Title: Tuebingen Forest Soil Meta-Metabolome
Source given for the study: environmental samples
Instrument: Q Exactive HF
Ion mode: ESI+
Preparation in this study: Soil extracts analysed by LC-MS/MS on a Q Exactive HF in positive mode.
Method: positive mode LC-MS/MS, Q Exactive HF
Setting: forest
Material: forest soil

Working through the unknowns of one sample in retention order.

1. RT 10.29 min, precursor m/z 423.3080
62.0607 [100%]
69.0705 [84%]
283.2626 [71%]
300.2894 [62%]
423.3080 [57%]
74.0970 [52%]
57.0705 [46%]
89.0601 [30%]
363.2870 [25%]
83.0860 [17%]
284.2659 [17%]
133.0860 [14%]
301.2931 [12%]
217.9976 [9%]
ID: Mass differences fit C2H4O2 to 363.2870. Low-mass fragments fit 89.0601 C4H9O2+, 83.0860 C6H11+, 74.0970 C4H12N+, 69.0705 C5H9+, 62.0607 C2H8NO+, 57.0705 C4H9+. Commonly read as 89.0601 (polyethylene glycol unit), though other structures fit.

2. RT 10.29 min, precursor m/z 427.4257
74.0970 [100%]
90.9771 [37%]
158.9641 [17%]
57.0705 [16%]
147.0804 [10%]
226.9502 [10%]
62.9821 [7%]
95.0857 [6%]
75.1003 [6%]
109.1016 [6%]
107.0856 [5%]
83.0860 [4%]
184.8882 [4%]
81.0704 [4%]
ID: Low-mass fragments fit 109.1016 C8H13+, 95.0857 C7H11+, 74.0970 C4H12N+, 57.0705 C4H9+.

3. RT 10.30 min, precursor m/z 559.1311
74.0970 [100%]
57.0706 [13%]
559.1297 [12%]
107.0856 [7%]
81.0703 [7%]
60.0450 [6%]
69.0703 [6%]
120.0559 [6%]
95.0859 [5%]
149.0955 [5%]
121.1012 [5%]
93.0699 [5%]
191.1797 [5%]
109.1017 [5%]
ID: Low-mass fragments fit 120.0559 C6H6N3+, 107.0856 C8H11+, 95.0859 C7H11+, 93.0699 C7H9+, 81.0703 C6H9+, 74.0970 C4H12N+, 69.0703 C5H9+, 60.0450 C2H6NO+.

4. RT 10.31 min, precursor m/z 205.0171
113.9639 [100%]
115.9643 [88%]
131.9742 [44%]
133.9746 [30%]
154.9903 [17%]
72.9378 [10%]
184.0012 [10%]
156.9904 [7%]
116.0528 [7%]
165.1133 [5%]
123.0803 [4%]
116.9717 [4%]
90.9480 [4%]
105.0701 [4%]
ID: Reads as inorganic or metal-containing ion.

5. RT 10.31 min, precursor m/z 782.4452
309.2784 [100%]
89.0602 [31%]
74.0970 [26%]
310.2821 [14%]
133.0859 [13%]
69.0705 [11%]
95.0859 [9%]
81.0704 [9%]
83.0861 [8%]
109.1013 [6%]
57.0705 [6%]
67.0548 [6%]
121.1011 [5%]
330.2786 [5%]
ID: Low-mass fragments fit 109.1013 C8H13+, 95.0859 C7H11+, 89.0602 C4H9O2+, 83.0861 C6H11+, 81.0704 C6H9+, 74.0970 C4H12N+, 69.0705 C5H9+, 67.0548 C5H7+, 57.0705 C4H9+. Commonly read as 89.0602 (polyethylene glycol unit), though other structures fit.

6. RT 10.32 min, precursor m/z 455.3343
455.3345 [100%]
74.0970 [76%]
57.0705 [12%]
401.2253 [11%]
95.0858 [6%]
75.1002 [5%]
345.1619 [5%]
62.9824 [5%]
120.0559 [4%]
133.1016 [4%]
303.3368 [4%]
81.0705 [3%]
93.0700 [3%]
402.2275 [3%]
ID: Best ion formula, uncertain: C24H48NaO6+. This ion alone may not settle the call.

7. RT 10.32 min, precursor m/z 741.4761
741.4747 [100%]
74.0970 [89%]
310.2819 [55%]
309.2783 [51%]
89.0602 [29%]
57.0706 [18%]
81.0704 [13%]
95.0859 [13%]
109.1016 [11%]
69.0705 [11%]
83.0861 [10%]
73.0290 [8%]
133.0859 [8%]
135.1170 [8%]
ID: Low-mass fragments fit 135.1170 C10H15+, 109.1016 C8H13+, 95.0859 C7H11+, 89.0602 C4H9O2+, 83.0861 C6H11+, 81.0704 C6H9+, 74.0970 C4H12N+, 73.0290 C3H5O2+, 69.0705 C5H9+. Commonly read as 89.0602 (polyethylene glycol unit), though other structures fit.

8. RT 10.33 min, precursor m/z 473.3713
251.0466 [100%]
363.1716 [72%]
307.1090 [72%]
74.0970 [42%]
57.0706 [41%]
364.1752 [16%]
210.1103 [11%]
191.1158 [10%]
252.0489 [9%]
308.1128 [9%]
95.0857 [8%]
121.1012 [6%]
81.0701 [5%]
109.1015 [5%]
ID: Low-mass fragments fit 95.0857 C7H11+, 81.0701 C6H9+, 74.0970 C4H12N+.

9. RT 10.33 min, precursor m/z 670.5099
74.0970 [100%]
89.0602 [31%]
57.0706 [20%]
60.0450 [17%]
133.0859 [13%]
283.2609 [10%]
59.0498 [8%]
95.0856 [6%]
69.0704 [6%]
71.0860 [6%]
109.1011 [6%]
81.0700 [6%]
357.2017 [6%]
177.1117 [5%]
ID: Composition C34H72NO11+; not identified further. Class: Fatty Acyls. A better scan would help confirm this.
Annotated peaks: 177.1117 C8H17O4+ | 109.1011 C8H13+ | 95.0856 C7H11+ | 89.0602 C4H9O2+ | 81.0700 C6H9+ | 71.0860 C5H11+ | 69.0704 C5H9+ | 59.0498 C3H7O+ | 57.0706 C4H9+

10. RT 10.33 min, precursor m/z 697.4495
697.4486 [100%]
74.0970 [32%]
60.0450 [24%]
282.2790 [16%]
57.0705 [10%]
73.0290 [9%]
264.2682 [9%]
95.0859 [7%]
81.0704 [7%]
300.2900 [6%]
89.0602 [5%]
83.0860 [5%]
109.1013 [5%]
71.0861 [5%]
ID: Low-mass fragments fit 109.1013 C8H13+, 95.0859 C7H11+, 89.0602 C4H9O2+, 83.0860 C6H11+, 81.0704 C6H9+, 74.0970 C4H12N+, 73.0290 C3H5O2+, 71.0861 C5H11+, 60.0450 C2H6NO+, 57.0705 C4H9+. Commonly read as 89.0602 (polyethylene glycol unit), though other structures fit.

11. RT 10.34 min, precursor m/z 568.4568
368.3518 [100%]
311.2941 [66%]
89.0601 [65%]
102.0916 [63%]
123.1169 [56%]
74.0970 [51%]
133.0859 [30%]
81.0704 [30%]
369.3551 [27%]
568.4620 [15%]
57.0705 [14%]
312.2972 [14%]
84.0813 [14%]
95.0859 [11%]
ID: Best ion formula, uncertain: C33H62NO6+.
Annotated peaks: 568.4620 precursor | 123.1169 C9H15+ | 102.0916 C5H12NO+ | 95.0859 C7H11+ | 84.0813 C5H10N+ | 81.0704 C6H9+ | 74.0970 C4H12N+ | 57.0705 C4H9+

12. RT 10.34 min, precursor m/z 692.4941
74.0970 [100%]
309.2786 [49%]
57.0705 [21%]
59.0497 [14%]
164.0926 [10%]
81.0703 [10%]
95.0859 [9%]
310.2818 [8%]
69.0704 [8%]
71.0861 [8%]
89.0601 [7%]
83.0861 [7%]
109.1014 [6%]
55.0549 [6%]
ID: Best ion formula, uncertain: C36H70NO11+. The call may need more than this one scan.
Annotated peaks: 309.2786 C20H37O2+ | 164.0926 C6H14NO4+ | 109.1014 C8H13+ | 95.0859 C7H11+ | 89.0601 C4H9O2+ | 83.0861 C6H11+ | 81.0703 C6H9+ | 71.0861 C5H11+ | 69.0704 C5H9+ | 59.0497 C3H7O+ | 57.0705 C4H9+ | 55.0549 C4H7+

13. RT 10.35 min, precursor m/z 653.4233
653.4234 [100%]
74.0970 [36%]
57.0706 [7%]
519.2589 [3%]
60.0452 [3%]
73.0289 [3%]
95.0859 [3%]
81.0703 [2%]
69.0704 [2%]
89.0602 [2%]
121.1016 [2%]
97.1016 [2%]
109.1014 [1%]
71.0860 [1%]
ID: Low-mass fragments fit 95.0859 C7H11+, 89.0602 C4H9O2+, 81.0703 C6H9+, 74.0970 C4H12N+, 73.0289 C3H5O2+, 69.0704 C5H9+.

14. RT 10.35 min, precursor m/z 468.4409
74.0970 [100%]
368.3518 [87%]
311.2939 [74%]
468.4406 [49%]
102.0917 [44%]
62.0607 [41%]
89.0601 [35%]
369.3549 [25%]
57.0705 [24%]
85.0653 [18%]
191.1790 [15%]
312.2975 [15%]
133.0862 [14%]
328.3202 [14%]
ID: Likely formula C29H57NO3 ([M+H]+, ion C29H58NO3+).
Candidates for C29H57NO3 [M+H]+, with the chance of each: CCCCCCCCCCCCCCCCCC(=O)OCCN1C(C)(C)CC(O)CC1(C)C: 19% | not listed: 81%
Annotated peaks: 468.4406 precursor | 191.1790 C14H23+ | 102.0917 C5H12NO+ | 85.0653 C5H9O+ | 74.0970 C4H12N+ | 62.0607 C2H8NO+ | 57.0705 C4H9+

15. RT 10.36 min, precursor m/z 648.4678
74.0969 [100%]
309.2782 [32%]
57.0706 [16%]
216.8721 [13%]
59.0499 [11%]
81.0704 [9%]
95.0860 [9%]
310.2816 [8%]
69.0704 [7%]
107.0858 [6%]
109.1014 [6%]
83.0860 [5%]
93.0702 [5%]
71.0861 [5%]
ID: Low-mass fragments fit 109.1014 C8H13+, 107.0858 C8H11+, 95.0860 C7H11+, 93.0702 C7H9+, 83.0860 C6H11+, 81.0704 C6H9+, 74.0969 C4H12N+, 69.0704 C5H9+.

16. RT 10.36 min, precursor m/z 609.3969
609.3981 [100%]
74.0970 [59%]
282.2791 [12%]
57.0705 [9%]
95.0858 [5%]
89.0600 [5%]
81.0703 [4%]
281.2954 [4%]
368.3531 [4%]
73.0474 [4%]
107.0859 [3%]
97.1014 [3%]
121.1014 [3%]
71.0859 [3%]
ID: Low-mass fragments fit 107.0859 C8H11+, 97.1014 C7H13+, 95.0858 C7H11+, 89.0600 C4H9O2+, 81.0703 C6H9+, 74.0970 C4H12N+, 57.0705 C4H9+.

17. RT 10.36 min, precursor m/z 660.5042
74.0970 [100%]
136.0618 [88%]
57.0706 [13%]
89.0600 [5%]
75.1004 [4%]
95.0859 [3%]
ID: Low-mass fragments fit 136.0618 C5H6N5+, 74.0970 C4H12N+. Commonly read as 136.0618 (protonated adenine), though other structures fit.

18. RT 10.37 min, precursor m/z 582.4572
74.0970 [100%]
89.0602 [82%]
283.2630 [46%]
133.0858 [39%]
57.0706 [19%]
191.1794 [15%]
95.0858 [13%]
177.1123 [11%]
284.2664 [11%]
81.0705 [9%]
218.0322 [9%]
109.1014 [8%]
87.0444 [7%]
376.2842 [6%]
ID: Composition C30H64NO9+; not identified further. A better scan would help confirm this.
Annotated peaks: 283.2630 C18H35O2+ | 191.1794 C14H23+ | 177.1123 C8H17O4+ | 109.1014 C8H13+ | 95.0858 C7H11+ | 89.0602 C4H9O2+ | 87.0444 C4H7O2+ | 81.0705 C6H9+ | 57.0706 C4H9+

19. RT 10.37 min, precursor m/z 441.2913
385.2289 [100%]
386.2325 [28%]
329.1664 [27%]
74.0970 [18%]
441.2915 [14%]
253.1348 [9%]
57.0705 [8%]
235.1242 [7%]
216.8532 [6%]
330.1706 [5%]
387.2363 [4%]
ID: Mass differences fit C4H8 to 385.2289. Low-mass fragments fit 74.0970 C4H12N+.

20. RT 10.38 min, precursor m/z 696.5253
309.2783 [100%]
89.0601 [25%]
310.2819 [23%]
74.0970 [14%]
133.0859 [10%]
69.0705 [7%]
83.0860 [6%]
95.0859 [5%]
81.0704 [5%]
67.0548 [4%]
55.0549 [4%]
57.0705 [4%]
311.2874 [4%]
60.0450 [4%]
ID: Composition C36H74NO11+; not identified further.

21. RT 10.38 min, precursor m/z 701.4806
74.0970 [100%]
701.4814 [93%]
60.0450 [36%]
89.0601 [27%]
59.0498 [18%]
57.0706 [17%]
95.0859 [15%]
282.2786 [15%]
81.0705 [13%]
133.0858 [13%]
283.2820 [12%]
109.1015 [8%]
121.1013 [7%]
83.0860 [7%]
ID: Composition C36H70NaO11+; not identified further. This ion alone may not settle the call.

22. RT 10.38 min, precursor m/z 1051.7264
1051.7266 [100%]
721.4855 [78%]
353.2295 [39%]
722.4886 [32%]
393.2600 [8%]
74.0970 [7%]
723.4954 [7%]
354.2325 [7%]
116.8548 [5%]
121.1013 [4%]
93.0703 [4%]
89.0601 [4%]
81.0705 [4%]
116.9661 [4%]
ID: Low-mass fragments fit 93.0703 C7H9+, 89.0601 C4H9O2+, 74.0970 C4H12N+.

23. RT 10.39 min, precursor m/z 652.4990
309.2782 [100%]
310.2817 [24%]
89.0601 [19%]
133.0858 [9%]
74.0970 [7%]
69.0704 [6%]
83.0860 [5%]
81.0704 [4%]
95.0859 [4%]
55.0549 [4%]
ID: Composition C34H70NO10+; not identified further.

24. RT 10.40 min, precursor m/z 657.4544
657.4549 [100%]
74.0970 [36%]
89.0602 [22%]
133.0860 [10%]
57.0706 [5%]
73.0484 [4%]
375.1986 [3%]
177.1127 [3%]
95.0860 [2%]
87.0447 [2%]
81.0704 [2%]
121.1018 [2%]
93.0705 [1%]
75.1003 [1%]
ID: Composition C34H66NaO10+; not identified further. This ion alone may not settle the call.

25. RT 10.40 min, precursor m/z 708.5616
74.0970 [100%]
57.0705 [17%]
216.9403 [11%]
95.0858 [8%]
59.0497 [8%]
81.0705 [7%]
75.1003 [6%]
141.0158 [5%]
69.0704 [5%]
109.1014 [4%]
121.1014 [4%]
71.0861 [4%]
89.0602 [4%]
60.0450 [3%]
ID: Best ion formula, uncertain: C38H78NO10+. This ion alone may not settle the call.
Annotated peaks: 109.1014 C8H13+ | 95.0858 C7H11+ | 81.0705 C6H9+ | 74.0970 C4H12N+ | 71.0861 C5H11+ | 69.0704 C5H9+ | 59.0497 C3H7O+ | 57.0705 C4H9+

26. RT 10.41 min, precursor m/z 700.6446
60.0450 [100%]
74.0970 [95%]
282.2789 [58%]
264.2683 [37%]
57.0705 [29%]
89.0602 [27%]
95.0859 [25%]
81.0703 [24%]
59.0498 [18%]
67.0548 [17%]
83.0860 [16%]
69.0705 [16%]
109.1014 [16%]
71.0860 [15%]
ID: Likely formula C42H85NO6 ([M+H]+, ion C42H86NO6+). Class: Sphingolipids.
Annotated peaks: 282.2789 C18H36NO+ | 264.2683 C18H34N+ | 109.1014 C8H13+ | 95.0859 C7H11+ | 83.0860 C6H11+ | 81.0703 C6H9+ | 74.0970 C4H12N+ | 71.0860 C5H11+ | 69.0705 C5H9+ | 67.0548 C5H7+ | 60.0450 C2H6NO+ | 59.0498 C3H7O+ | 57.0705 C4H9+

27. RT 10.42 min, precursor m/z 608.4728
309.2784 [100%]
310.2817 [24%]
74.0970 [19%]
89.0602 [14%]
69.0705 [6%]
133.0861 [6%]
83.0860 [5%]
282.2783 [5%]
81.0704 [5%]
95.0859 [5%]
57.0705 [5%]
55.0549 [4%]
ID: Likely formula C32H62O9 ([M+NH4]+, ion C32H66NO9+).

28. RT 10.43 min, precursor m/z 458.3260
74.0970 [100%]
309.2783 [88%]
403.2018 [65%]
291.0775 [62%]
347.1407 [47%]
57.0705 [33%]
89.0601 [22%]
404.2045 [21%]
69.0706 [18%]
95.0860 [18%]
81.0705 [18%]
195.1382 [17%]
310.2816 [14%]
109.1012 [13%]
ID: Best ion formula, uncertain: C28H44NO4+.

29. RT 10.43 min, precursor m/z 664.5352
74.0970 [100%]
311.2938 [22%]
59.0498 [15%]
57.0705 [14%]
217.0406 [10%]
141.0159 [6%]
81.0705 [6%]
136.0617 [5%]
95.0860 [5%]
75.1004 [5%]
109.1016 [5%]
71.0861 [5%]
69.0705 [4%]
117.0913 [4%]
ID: Best ion formula, uncertain: C36H74NO9+. This ion alone may not settle the call.
Annotated peaks: 136.0617 C4H10NO4+ | 109.1016 C8H13+ | 95.0860 C7H11+ | 81.0705 C6H9+ | 74.0970 C4H12N+ | 71.0861 C5H11+ | 69.0705 C5H9+ | 59.0498 C3H7O+ | 57.0705 C4H9+
